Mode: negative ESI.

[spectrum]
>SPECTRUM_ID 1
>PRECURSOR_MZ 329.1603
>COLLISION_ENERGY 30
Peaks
    59.0139   999 C2H3O2-
    87.0087   92 C3H3O3-
    143.0718   119 C7H11O3-
    327.0235   75
    329.1620   185 C16H25O7- precursor
Tentative composition C16H25O7-. This scan alone may not settle the call. The spectrum may be mixed. tR 137 s.

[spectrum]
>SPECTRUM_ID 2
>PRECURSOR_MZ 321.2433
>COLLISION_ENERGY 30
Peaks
    59.0139   280 C2H3O2-
    69.0704   171 C5H9-
    87.8825   148
    303.2314   244
    321.2433   999 C20H33O3- precursor
Likely formula C20H34O3 ([M-H]-, ion C20H33O3-). tR 138 s.

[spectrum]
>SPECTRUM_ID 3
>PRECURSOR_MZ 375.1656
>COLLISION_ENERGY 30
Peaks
    59.0140   999 C2H3O2-
    87.0091   256 C3H3O3-
    142.1090   147
    224.7862   136
    359.0108   279
Tentative composition C17H27O9-. The spectrum may be mixed. tR 138 s.

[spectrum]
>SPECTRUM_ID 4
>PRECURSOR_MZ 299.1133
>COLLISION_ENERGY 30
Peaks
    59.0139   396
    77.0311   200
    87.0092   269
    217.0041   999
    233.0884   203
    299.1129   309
Tentative composition C14H19O7-. This ion alone may not settle the call. The spectrum may be mixed. tR 138 s.

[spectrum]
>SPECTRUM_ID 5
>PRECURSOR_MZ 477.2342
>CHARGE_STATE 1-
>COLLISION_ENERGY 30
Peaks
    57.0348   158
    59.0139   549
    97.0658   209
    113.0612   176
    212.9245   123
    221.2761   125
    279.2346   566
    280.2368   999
Tentative composition C22H37O11-. This scan alone may not settle the call. tR 138 s.

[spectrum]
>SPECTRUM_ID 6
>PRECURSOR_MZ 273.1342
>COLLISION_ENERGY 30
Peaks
    59.0138   999 C2H3O2-
    87.0086   250 C3H3O3-
    122.8875   271
    169.0877   300 C9H13O3-
    213.0779   895
    273.1350   897 C13H21O6- precursor
Tentative composition C13H21O6-. The spectrum may be mixed. tR 139 s.

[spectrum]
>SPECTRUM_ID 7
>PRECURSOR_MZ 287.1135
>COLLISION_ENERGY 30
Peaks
    59.0137   999 C2H3O2-
    87.0092   209 C3H3O3-
    99.0448   189 C5H7O2-
    287.1145   385 C13H19O7- precursor
Tentative composition C13H19O7-. tR 139 s.

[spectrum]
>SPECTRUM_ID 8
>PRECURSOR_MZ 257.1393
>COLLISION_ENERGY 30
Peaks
    57.0346   458 C3H5O-
    59.0139   386 C2H3O2-
    80.8797   323
    87.0089   309 C3H3O3-
    96.0379   276
    97.0661   441 C6H9O-
    134.9927   343
    257.1391   999 C13H21O5- precursor
Tentative composition C13H21O5-. The spectrum may be mixed. tR 139 s.

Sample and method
Organism: Caenorhabditis elegans
Mass spectrometer: Thermo Orbitrap ID-X Tribrid
Sample: method: negative mode lipidomics, C18; medium: NGM plates with OP50, 51 mM NaCl; genotype: wild type; time: day 1 adult; material: whole worms (day 1 adults); chromatography: Reversed phase; Thermo Accucore Vanquish C18+ UHPLC (100 x 2.1mm, 1.5um)
Study: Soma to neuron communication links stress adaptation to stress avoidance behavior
